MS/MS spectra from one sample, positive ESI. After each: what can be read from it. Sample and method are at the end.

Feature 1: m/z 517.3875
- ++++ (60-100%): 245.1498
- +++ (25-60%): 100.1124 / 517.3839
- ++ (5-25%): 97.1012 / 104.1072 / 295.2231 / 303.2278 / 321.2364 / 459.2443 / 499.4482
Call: By mass alone: 104.1072 C5H14NO+, 100.1124 C6H14N+, 97.1012 C7H13+. Often a marker: 104.1072 (choline); isomers are possible. Formula: undetermined. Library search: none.

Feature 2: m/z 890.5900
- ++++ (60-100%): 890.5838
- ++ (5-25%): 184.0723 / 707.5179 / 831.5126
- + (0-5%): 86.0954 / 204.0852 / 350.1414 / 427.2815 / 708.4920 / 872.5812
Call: Ion formula probably C48H86NNaO10P+. Confidence 0.57.
Peaks: m/z 86.0954 C5H12N+; m/z 831.5126 C45H77NaO10P+; m/z 872.5812 C48H84NNaO9P+; m/z 890.5838 precursor

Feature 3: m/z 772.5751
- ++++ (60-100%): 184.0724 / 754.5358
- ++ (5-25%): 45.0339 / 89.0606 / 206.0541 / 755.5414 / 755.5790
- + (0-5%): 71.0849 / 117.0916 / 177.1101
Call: By mass alone: 89.0606 C4H9O2+, 45.0339 C2H5O+. Formula: undetermined. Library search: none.

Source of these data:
Organism: Homo sapiens
Acquired on: 6545 Q-TOF LC/MS
Dataset: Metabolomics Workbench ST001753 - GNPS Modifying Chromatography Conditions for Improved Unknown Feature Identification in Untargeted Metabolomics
